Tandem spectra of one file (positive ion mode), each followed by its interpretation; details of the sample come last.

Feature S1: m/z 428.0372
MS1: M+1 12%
{"data": [[97.0286,3],[136.0619,100,"C5H6N5+"],[348.0706,11,"C10H15N5O7P+ (HPO3 lost)"],[428.0374,8,"C10H16N5O10P2+ precursor"]]}
-> [M+H]+ of C10H15N5O10P2; best candidate, uncertain: Adenosine 5'-diphosphate, Nc1ncnc2c1ncn2C1OC(COP(=O)(O)OP(=O)(O)O)C(O)C1O. Class: Purine nucleotides. Estimated probability 0.69. RT = 595 s CE 30.
Ranked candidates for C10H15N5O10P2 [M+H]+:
  Adenosine 5'-diphosphate, Nc1ncnc2c1ncn2C1OC(COP(=O)(O)OP(=O)(O)O)C(O)C1O, p=69%
  Adenosine 3',5'-diphosphate, Nc1ncnc2c1ncn2C1OC(COP(=O)(O)O)C(OP(=O)(O)O)C1O, p=5%
  other, p=26%

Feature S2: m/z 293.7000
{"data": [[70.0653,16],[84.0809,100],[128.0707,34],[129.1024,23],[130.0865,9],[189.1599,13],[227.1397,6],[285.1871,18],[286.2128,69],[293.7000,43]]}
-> Low-mass fragments fit 84.0809 C5H10N+, 70.0653 C4H8N+. No formula scored well. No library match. RT = 596 s CE 30.

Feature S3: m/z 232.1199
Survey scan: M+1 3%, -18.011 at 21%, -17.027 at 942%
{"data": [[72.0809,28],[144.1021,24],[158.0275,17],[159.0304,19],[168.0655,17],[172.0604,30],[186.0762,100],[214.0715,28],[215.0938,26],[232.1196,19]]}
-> Mass differences fit NH3 to 215.0938. Low-mass fragments fit 172.0604 C7H10NO4+, 144.1021 C7H14NO2+, 72.0809 C4H10N+. No formula scored well. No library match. RT = 596 s CE 30.

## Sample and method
Organism or sample type: Arabidopsis thaliana
Mass spectrometer: Thermo Q Exactive HF hybrid Orbitrap
This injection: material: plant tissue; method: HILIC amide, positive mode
Project: Arabidopsis Nit1 knockout metabolomics
